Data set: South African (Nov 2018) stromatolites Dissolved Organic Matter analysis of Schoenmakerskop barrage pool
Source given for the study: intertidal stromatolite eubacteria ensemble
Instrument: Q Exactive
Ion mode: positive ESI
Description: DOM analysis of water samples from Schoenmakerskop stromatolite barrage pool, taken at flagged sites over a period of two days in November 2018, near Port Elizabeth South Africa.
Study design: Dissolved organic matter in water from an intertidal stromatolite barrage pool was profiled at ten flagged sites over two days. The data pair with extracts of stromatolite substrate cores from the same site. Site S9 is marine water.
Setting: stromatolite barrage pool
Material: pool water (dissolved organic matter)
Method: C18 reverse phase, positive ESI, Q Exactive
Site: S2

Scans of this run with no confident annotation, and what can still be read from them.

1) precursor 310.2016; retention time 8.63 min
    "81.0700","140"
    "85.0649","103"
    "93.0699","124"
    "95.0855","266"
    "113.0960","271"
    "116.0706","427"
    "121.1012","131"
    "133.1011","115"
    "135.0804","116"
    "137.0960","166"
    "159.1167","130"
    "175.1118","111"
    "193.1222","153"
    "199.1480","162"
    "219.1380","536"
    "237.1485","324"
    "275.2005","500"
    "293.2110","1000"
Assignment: Ion formula C17H28NO4+; adduct and structure open.
Peak assignments: 81.0700: C6H9+; 85.0649: C5H9O+; 93.0699: C7H9+; 95.0855: C7H11+; 113.0960: C7H13O+ (C10H15NO3 lost); 116.0706: C5H10NO2+ (C12H18O2 lost); 133.1011: C10H13+ (C7H15NO4 lost); 135.0804: C9H11O+ (C8H17NO3 lost); 137.0960: C9H13O+ (C8H15NO3 lost); 159.1167: C12H15+ (C5H13NO4 lost); 175.1118: C12H15O+ (C5H13NO3 lost); 193.1222: C12H17O2+ (C5H11NO2 lost); 199.1480: C15H19+ (C2H9NO4 lost); 219.1380: C14H19O2+ (C3H9NO2 lost); 237.1485: C14H21O3+ (C3H7NO lost)

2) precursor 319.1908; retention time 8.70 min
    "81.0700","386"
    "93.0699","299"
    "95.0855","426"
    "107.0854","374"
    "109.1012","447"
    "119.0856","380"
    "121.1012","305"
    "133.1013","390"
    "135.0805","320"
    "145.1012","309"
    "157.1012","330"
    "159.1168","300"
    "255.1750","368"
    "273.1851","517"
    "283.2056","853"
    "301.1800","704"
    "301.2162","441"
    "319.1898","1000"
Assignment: Ion formula C19H27O4+; adduct and structure open.
Peak assignments: 81.0700: C6H9+; 93.0699: C7H9+; 95.0855: C7H11+; 107.0854: C8H11+; 109.1012: C8H13+; 119.0856: C9H11+; 133.1013: C10H13+ (C9H14O4 lost); 135.0805: C9H11O+ (C10H16O3 lost); 145.1012: C11H13+ (C8H14O4 lost); 157.1012: C12H13+ (C7H14O4 lost); 159.1168: C12H15+ (C7H12O4 lost); 255.1750: C18H23O+ (CH2O2 + H2O lost); 273.1851: C18H25O2+ (CH2O2 lost); 301.1800: C19H25O3+ (H2O lost); 319.1898: precursor

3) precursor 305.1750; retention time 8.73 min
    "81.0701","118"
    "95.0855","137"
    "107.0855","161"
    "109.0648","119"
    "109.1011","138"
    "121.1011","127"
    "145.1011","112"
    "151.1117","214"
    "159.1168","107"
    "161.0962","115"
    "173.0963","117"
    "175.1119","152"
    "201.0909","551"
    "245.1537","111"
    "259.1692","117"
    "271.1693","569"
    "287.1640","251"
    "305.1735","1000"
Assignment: Ion formula C18H25O4+; adduct and structure open.
Peak assignments: 81.0701: C6H9+; 95.0855: C7H11+; 107.0855: C8H11+ (C10H14O4 lost); 109.0648: C7H9O+ (C11H16O3 lost); 109.1011: C8H13+ (C10H12O4 lost); 145.1011: C11H13+ (C7H12O4 lost); 151.1117: C10H15O+ (C8H10O3 lost); 159.1168: C12H15+ (C6H10O4 lost); 161.0962: C11H13O+ (C7H12O3 lost); 173.0963: C12H13O+ (C6H12O3 lost); 175.1119: C12H15O+ (C6H10O3 lost); 201.0909: C13H13O2+ (C5H12O2 lost); 245.1537: C16H21O2+ (C2H4O2 lost); 259.1692: C17H23O2+ (CH2O2 lost); 287.1640: C18H23O3+ (H2O lost); 305.1735: precursor

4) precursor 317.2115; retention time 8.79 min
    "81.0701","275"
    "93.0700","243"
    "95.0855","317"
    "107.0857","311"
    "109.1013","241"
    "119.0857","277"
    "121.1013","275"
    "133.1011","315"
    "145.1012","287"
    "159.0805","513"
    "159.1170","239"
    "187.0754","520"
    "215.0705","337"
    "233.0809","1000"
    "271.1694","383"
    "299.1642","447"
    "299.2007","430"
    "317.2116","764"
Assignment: Ion formula C20H29O3+; adduct and structure open.
Peak assignments: 81.0701: C6H9+; 93.0700: C7H9+; 95.0855: C7H11+; 107.0857: C8H11+; 109.1013: C8H13+; 119.0857: C9H11+ (C11H18O3 lost); 133.1011: C10H13+ (C10H16O3 lost); 145.1012: C11H13+ (C9H16O3 lost); 159.0805: C11H11O+ (C9H18O2 lost); 159.1170: C12H15+ (C8H14O3 lost); 187.0754: C12H11O2+ (C8H18O lost); 271.1694: C18H23O2+ (C2H6O lost); 299.2007: C20H27O2+ (H2O lost); 317.2116: precursor

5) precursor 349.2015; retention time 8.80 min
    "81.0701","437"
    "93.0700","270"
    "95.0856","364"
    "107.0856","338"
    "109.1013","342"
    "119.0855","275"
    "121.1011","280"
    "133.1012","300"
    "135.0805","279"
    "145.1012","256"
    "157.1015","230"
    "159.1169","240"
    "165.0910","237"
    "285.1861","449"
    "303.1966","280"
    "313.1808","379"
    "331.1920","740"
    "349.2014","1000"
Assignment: Likely formula C20H28O5 ([M+H]+, ion C20H29O5+).
Peak assignments: 81.0701: C6H9+; 93.0700: C7H9+; 95.0856: C7H11+; 107.0856: C8H11+; 109.1013: C8H13+; 119.0855: C9H11+; 133.1012: C10H13+; 135.0805: C9H11O+; 145.1012: C11H13+; 157.1015: C12H13+ (C8H16O5 lost); 159.1169: C12H15+ (C8H14O5 lost); 165.0910: C10H13O2+ (C10H16O3 lost); 349.2014: precursor

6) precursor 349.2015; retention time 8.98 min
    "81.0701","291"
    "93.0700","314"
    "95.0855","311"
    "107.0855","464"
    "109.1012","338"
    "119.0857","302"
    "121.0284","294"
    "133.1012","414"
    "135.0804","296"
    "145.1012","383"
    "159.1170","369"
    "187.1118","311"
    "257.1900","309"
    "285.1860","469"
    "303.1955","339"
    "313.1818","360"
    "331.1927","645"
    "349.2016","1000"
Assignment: Likely formula C20H28O5 ([M+H]+, ion C20H29O5+).
Peak assignments: 81.0701: C6H9+; 93.0700: C7H9+; 95.0855: C7H11+; 107.0855: C8H11+; 109.1012: C8H13+; 119.0857: C9H11+; 121.0284: C7H5O2+; 133.1012: C10H13+; 135.0804: C9H11O+; 145.1012: C11H13+; 159.1170: C12H15+ (C8H14O5 lost); 187.1118: C13H15O+ (C7H14O4 lost); 257.1900: C18H25O+ (C2H4O4 lost); 303.1955: C19H27O3+ (CH2O2 lost); 349.2016: precursor

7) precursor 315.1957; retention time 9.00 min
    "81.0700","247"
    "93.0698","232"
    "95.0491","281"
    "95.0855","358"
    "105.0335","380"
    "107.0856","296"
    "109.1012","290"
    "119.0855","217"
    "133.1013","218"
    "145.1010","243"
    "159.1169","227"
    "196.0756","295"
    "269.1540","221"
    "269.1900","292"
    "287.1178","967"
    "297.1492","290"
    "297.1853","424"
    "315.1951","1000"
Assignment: Ion formula C20H27O3+; adduct and structure open.
Peak assignments: 81.0700: C6H9+; 93.0698: C7H9+; 95.0491: C6H7O+; 95.0855: C7H11+; 105.0335: C7H5O+; 107.0856: C8H11+; 109.1012: C8H13+; 119.0855: C9H11+ (C11H16O3 lost); 133.1013: C10H13+ (C10H14O3 lost); 145.1010: C11H13+ (C9H14O3 lost); 159.1169: C12H15+ (C8H12O3 lost); 269.1540: C18H21O2+ (C2H6O lost); 269.1900: C19H25O+ (CH2O2 lost); 297.1853: C20H25O2+ (H2O lost); 315.1951: precursor

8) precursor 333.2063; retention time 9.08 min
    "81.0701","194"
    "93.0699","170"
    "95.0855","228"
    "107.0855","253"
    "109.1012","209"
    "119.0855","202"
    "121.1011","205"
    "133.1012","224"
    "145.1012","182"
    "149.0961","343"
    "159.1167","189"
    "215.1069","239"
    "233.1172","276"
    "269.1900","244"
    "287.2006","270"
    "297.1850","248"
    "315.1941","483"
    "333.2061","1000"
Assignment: Ion formula C20H29O4+; adduct and structure open.
Peak assignments: 81.0701: C6H9+; 93.0699: C7H9+; 95.0855: C7H11+; 107.0855: C8H11+; 109.1012: C8H13+; 119.0855: C9H11+; 133.1012: C10H13+; 145.1012: C11H13+ (C9H16O4 lost); 149.0961: C10H13O+ (C10H16O3 lost); 159.1167: C12H15+ (C8H14O4 lost); 215.1069: C14H15O2+ (C6H14O2 lost); 233.1172: C14H17O3+ (C6H12O lost); 269.1900: C19H25O+ (CH2O2 + H2O lost); 287.2006: C19H27O2+ (CH2O2 lost); 297.1850: C20H25O2+ (2 H2O lost); 333.2061: precursor

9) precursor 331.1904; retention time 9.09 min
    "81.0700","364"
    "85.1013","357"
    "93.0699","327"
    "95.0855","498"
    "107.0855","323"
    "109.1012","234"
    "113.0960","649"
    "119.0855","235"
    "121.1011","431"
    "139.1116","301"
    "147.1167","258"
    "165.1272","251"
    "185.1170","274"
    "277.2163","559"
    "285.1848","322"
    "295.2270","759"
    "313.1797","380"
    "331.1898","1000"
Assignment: Ion formula C20H27O4+; adduct and structure open.
Peak assignments: 81.0700: C6H9+; 85.1013: C6H13+; 93.0699: C7H9+; 95.0855: C7H11+; 107.0855: C8H11+; 109.1012: C8H13+; 113.0960: C7H13O+; 119.0855: C9H11+; 139.1116: C9H15O+ (C11H12O3 lost); 147.1167: C11H15+ (C9H12O4 lost); 165.1272: C11H17O+ (C9H10O3 lost); 185.1170: C10H17O3+ (C10H10O lost); 285.1848: C19H25O2+ (CH2O2 lost); 313.1797: C20H25O3+ (H2O lost); 331.1898: precursor

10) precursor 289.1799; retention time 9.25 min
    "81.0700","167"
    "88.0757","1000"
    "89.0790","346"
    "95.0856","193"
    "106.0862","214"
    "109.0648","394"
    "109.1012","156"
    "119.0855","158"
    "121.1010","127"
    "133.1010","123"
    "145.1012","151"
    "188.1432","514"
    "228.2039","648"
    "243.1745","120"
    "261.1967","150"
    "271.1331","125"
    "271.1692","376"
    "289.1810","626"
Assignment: Ion formula probably C18H25O3+.

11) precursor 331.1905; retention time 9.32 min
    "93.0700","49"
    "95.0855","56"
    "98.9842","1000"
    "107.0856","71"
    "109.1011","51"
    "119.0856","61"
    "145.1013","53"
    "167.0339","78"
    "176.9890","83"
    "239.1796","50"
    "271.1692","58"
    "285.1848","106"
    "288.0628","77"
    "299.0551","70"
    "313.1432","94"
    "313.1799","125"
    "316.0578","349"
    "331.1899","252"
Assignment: Likely formula C20H26O4 ([M+H]+, ion C20H27O4+).

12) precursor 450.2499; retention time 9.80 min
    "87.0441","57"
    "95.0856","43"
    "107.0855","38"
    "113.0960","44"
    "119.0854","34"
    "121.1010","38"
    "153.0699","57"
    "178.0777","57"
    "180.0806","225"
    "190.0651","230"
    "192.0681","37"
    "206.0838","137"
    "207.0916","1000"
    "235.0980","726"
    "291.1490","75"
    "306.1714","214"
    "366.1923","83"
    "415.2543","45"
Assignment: [M+H]+ of C25H31N5O3; best candidate, uncertain: CCCCC(=O)N(Cc1ccc(-c2ccccc2-c2nn[nH]n2)cc1)C(C(=O)OC)C(C)C.
Peak assignments: 87.0441: C4H7O2+; 95.0856: C7H11+; 113.0960: C7H13O+; 153.0699: C12H9+; 180.0806: C13H10N+; 190.0651: C14H8N+; 206.0838: C14H10N2+•; 207.0916: C14H11N2+; 235.0980: C14H11N4+; 291.1490: C19H19N2O+ (C6H13N3O2 lost); 306.1714: C18H20N5+ (C7H12O3 lost); 366.1923: C20H24N5O2+ (C5H8O lost)
Chance of each structure for C25H31N5O3 [M+H]+: 57% CCCCC(=O)N(Cc1ccc(-c2ccccc2-c2nn[nH]n2)cc1)C(C(=O)OC)C(C)C; 4% CCCCC(=O)N(Cc1ccc(-c2ccccc2-c2nn[nH]n2)cc1)C(CCC)C(=O)OC; 39% not listed

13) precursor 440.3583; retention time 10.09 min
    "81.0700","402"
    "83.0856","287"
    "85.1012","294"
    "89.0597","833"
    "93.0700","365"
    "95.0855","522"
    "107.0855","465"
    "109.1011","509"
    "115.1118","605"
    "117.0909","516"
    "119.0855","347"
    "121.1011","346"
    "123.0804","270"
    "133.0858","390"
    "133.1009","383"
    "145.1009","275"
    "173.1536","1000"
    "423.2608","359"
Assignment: Likely formula C22H46O7 ([M+NH4]+, ion C22H50NO7+). This scan alone may not settle the call.
Peak assignments: 81.0700: C6H9+; 83.0856: C6H11+; 85.1012: C6H13+; 89.0597: C4H9O2+; 93.0700: C7H9+; 95.0855: C7H11+; 107.0855: C8H11+; 109.1011: C8H13+; 115.1118: C7H15O+; 117.0909: C6H13O2+; 119.0855: C9H11+; 123.0804: C8H11O+; 133.0858: C6H13O3+; 133.1009: C10H13+; 145.1009: C11H13+; 173.1536: C10H21O2+
Chance of each structure for C22H46O7 [M+NH4]+: 41% CCCCCCCCCCOCCOCCOCCOCCOCCOCCO; 5% CC(C)CCCCCCCOCCOCCOCCOCCOCCOCCO; 54% not listed

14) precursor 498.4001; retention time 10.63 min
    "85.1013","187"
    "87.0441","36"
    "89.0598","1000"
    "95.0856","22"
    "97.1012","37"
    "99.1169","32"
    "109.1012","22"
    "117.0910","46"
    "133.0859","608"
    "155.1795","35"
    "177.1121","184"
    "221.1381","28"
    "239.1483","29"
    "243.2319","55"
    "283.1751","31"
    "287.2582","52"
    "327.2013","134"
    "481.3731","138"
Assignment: Tentatively CCCCCCCCCCCOCCOCCOCCOCCOCCOCCOCCO or a related isomer (C25H52O8, [M+NH4]+). Likely class: Organooxygen compounds.
Peak assignments: 85.1013: C6H13+; 89.0598: C4H9O2+; 117.0910: C6H13O2+; 133.0859: C6H13O3+; 177.1121: C8H17O4+; 243.2319: C15H31O2+; 327.2013: C14H31O8+ (C11H25N lost); 481.3731: C25H53O8+ (NH3 lost)
Chance of each structure for C25H52O8 [M+NH4]+: 55% CCCCCCCCCCCOCCOCCOCCOCCOCCOCCOCCO; 45% not listed

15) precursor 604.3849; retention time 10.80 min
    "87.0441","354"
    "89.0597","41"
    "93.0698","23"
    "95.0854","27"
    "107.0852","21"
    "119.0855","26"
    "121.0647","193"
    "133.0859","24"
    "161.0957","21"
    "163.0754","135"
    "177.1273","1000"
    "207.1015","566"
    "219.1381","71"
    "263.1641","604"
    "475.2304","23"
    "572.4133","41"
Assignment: Likely Cc1cc(CCC(=O)OCCOCCOCCOC(=O)CCc2cc(C)c(O)c(C(C)(C)C)c2)cc(C(C)(C)C)c1O (C34H50O8, [M+NH4]+).
Peak assignments: 87.0441: C4H7O2+; 121.0647: C8H9O+; 163.0754: C10H11O2+; 177.1273: C12H17O+ (piece *Cc1cc(C)c(O)c(C(C)(C)C)c1); 207.1015: C12H15O3+; 219.1381: C14H19O2+ (piece *C(=O)CCc1cc(C)c(O)c(C(C)(C)C)c1); 263.1641: C16H23O3+ (piece *CCOC(=O)CCc1cc(C)c(O)c(C(C)(C)C)c1)
Chance of each structure for C34H50O8 [M+NH4]+: 83% Cc1cc(CCC(=O)OCCOCCOCCOC(=O)CCc2cc(C)c(O)c(C(C)(C)C)c2)cc(C(C)(C)C)c1O; 17% not listed

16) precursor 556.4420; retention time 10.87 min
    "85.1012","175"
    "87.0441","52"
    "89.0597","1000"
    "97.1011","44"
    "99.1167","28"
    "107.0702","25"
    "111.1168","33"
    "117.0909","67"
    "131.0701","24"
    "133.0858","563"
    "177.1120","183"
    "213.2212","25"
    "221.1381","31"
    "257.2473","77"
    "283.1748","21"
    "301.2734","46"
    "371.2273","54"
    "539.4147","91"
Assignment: Tentatively Octaethylene glycol monododecyl ether, CCCCCCCCCCCCOCCOCCOCCOCCOCCOCCOCCOCCO or a related isomer (C28H58O9, [M+NH4]+).
Peak assignments: 85.1012: C6H13+; 87.0441: C4H7O2+; 89.0597: C4H9O2+; 97.1011: C7H13+; 117.0909: C6H13O2+; 133.0858: C6H13O3+; 177.1120: C8H17O4+; 257.2473: C16H33O2+; 301.2734: C18H37O3+; 371.2273: C16H35O9+ (C12H27N lost); 539.4147: C28H59O9+ (NH3 lost)
Chance of each structure for C28H58O9 [M+NH4]+: 41% Octaethylene glycol monododecyl ether, CCCCCCCCCCCCOCCOCCOCCOCCOCCOCCOCCOCCO; 59% not listed

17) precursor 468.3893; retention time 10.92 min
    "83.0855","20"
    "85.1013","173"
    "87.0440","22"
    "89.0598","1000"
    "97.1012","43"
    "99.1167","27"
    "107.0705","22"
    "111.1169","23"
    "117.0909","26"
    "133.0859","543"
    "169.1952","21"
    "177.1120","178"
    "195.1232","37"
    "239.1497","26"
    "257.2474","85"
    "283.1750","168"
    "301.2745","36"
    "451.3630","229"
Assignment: Likely formula C24H50O7 ([M+NH4]+, ion C24H54NO7+).
Peak assignments: 85.1013: C6H13+; 97.1012: C7H13+; 257.2474: C16H33O2+; 283.1750: C12H27O7+ (C12H27N lost); 451.3630: C24H51O7+ (NH3 lost)
Chance of each structure for C24H50O7 [M+NH4]+: 23% Hexaethylene glycol monododecyl ether, CCCCCCCCCCCCOCCOCCOCCOCCOCCOCCO; 5% CCCCCCCCCCC(C)OCCOCCOCCOCCOCCOCCO (in silico); 72% not listed

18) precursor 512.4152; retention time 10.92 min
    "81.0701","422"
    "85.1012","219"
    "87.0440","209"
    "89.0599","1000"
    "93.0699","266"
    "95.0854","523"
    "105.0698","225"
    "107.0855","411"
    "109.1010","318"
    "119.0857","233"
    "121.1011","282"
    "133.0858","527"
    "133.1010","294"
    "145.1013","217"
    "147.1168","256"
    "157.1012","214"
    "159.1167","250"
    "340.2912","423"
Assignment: Ion formula probably C26H58NO8+. This scan alone may not settle the call.
Peak assignments: 81.0701: C6H9+; 85.1012: C6H13+; 87.0440: C4H7O2+; 89.0599: C4H9O2+; 93.0699: C7H9+; 95.0854: C7H11+; 105.0698: C8H9+; 107.0855: C8H11+; 109.1010: C8H13+; 119.0857: C9H11+; 133.0858: C6H13O3+; 133.1010: C10H13+; 145.1013: C11H13+; 147.1168: C11H15+; 157.1012: C12H13+; 159.1167: C12H15+
Chance of each structure for C26H54O8 [M+NH4]+: 27% Dodecylheptaglycol, CCCCCCCCCCCCOCCOCCOCCOCCOCCOCCOCCO; 73% not listed

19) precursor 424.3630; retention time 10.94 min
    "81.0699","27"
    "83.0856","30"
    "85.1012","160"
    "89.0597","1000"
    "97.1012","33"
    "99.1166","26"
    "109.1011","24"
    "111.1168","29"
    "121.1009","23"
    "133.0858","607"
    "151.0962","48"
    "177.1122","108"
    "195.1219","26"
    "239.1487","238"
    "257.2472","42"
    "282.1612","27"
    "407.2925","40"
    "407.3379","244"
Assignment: Tentatively Laureth-5, CCCCCCCCCCCCOCCOCCOCCOCCOCCO or a related isomer (C22H46O6, [M+NH4]+).
Peak assignments: 85.1012: C6H13+; 151.0962: C6H15O4+; 239.1487: C10H23O6+ (C12H27N lost)
Chance of each structure for C22H46O6 [M+NH4]+: 54% Laureth-5, CCCCCCCCCCCCOCCOCCOCCOCCOCCO; 46% not listed

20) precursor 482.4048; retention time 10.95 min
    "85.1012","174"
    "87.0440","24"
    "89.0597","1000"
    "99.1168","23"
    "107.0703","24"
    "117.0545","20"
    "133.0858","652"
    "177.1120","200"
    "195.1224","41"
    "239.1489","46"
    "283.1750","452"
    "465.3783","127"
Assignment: Likely formula C25H52O7 ([M+NH4]+, ion C25H56NO7+). Likely class: Organooxygen compounds.
Peak assignments: 85.1012: C6H13+; 195.1224: C8H19O5+; 239.1489: C10H23O6+; 283.1750: C12H27O7+ (C13H29N lost); 465.3783: C25H53O7+ (NH3 lost)
Chance of each structure for C25H52O7 [M+NH4]+: 27% CCCCCCCCCCCCCOCCOCCOCCOCCOCCOCCO; 8% CCCCCCCCCCCC(C)OCCOCCOCCOCCOCCOCCO (in silico); 65% not listed

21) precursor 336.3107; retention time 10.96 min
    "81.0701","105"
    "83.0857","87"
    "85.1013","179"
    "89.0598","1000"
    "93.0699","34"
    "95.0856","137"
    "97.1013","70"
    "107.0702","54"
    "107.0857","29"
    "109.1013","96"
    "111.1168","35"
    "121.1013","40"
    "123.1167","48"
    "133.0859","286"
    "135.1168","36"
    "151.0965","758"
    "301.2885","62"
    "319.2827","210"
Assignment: Tentatively Triethylene Glycol Monododecyl Ether, CCCCCCCCCCCCOCCOCCOCCO or a related isomer (C18H38O4, [M+NH4]+).
Peak assignments: 81.0701: C6H9+; 83.0857: C6H11+; 85.1013: C6H13+; 95.0856: C7H11+; 97.1013: C7H13+; 107.0702: C4H11O3+; 109.1013: C8H13+; 123.1167: C9H15+; 151.0965: C6H15O4+ (C12H27N lost)
Chance of each structure for C18H38O4 [M+NH4]+: 70% Triethylene Glycol Monododecyl Ether, CCCCCCCCCCCCOCCOCCOCCO; 6% 2-[2-[2-(10-methylundecoxy)ethoxy]ethoxy]ethanol, CC(C)CCCCCCCCCOCCOCCOCCO; 5% 2-[2-[2-(3-methylundecoxy)ethoxy]ethoxy]ethanol, CCCCCCCCC(C)CCOCCOCCOCCO; 4% 2-[2-[2-(9-methylundecoxy)ethoxy]ethoxy]ethanol, CCC(C)CCCCCCCCOCCOCCOCCO; 3% 2-[2-[2-(5-methylundecoxy)ethoxy]ethoxy]ethanol, CCCCCCC(C)CCCCOCCOCCOCCO; 12% not listed

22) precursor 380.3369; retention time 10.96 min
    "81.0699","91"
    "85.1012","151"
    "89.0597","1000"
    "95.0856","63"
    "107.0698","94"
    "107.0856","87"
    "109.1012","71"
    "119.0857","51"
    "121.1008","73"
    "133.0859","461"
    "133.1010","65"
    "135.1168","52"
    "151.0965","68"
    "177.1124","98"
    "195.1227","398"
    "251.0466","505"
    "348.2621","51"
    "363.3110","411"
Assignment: Tentatively 3,6,9,12-Tetraoxatetracosan-1-ol, CCCCCCCCCCCCOCCOCCOCCOCCO or a related isomer (C20H42O5, [M+NH4]+).
Peak assignments: 81.0699: C6H9+; 85.1012: C6H13+; 95.0856: C7H11+; 107.0698: C4H11O3+; 107.0856: C8H11+; 109.1012: C8H13+; 119.0857: C9H11+; 133.1010: C10H13+; 135.1168: C10H15+; 151.0965: C6H15O4+; 195.1227: C8H19O5+ (C12H27N lost); 363.3110: C20H43O5+ (NH3 lost)
Chance of each structure for C20H42O5 [M+NH4]+: 70% 3,6,9,12-Tetraoxatetracosan-1-ol, CCCCCCCCCCCCOCCOCCOCCOCCO; 3% 2-[2-[2-[2-(5-methylundecoxy)ethoxy]ethoxy]ethoxy]ethanol, CCCCCCC(C)CCCCOCCOCCOCCOCCO; 27% not listed

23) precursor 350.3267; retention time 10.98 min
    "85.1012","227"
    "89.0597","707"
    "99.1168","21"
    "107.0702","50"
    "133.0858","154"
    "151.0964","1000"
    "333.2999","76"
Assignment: Tentatively 2-[2-(2-tridecoxyethoxy)ethoxy]ethanol, CCCCCCCCCCCCCOCCOCCOCCO or a related isomer (C19H40O4, [M+NH4]+). Likely class: Organooxygen compounds.
Peak assignments: 85.1012: C6H13+; 107.0702: C4H11O3+; 151.0964: C6H15O4+ (C13H29N lost); 333.2999: C19H41O4+ (NH3 lost)
Chance of each structure for C19H40O4 [M+NH4]+: 57% 2-[2-(2-tridecoxyethoxy)ethoxy]ethanol, CCCCCCCCCCCCCOCCOCCOCCO; 43% not listed

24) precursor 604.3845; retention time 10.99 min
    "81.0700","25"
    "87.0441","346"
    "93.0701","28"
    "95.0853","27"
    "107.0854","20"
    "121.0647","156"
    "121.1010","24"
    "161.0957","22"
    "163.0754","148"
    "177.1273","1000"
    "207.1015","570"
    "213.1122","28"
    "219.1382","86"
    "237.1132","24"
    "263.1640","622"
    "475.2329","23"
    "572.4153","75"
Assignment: Likely Cc1cc(CCC(=O)OCCOCCOCCOC(=O)CCc2cc(C)c(O)c(C(C)(C)C)c2)cc(C(C)(C)C)c1O (C34H50O8, [M+NH4]+).
Peak assignments: 87.0441: C4H7O2+; 121.0647: C8H9O+; 163.0754: C10H11O2+; 177.1273: C12H17O+ (piece *Cc1cc(C)c(O)c(C(C)(C)C)c1); 207.1015: C12H15O3+; 219.1382: C14H19O2+ (piece *C(=O)CCc1cc(C)c(O)c(C(C)(C)C)c1); 263.1640: C16H23O3+ (piece *CCOC(=O)CCc1cc(C)c(O)c(C(C)(C)C)c1)
Chance of each structure for C34H50O8 [M+NH4]+: 83% Cc1cc(CCC(=O)OCCOCCOCCOC(=O)CCc2cc(C)c(O)c(C(C)(C)C)c2)cc(C(C)(C)C)c1O; 17% not listed

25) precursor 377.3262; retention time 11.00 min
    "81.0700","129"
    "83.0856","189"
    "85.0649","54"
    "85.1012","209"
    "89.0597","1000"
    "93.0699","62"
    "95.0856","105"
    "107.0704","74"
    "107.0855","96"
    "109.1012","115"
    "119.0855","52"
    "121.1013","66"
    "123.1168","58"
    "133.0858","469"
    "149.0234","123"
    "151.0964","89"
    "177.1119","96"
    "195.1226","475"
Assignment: Tentatively 2-[2-[2-(2-tridecoxyethoxy)ethoxy]ethoxy]ethanol, CCCCCCCCCCCCCOCCOCCOCCOCCO or a related isomer (C21H44O5, [M+H]+). Likely class: Organooxygen compounds.
Peak assignments: 81.0700: C6H9+; 83.0856: C6H11+; 85.0649: C5H9O+; 85.1012: C6H13+; 93.0699: C7H9+; 95.0856: C7H11+; 107.0704: C4H11O3+; 107.0855: C8H11+; 109.1012: C8H13+; 119.0855: C9H11+; 123.1168: C9H15+; 151.0964: C6H15O4+; 195.1226: C8H19O5+ (C13H26 lost)
Chance of each structure for C21H44O5 [M+H]+: 59% 2-[2-[2-(2-tridecoxyethoxy)ethoxy]ethoxy]ethanol, CCCCCCCCCCCCCOCCOCCOCCOCCO; 41% not listed
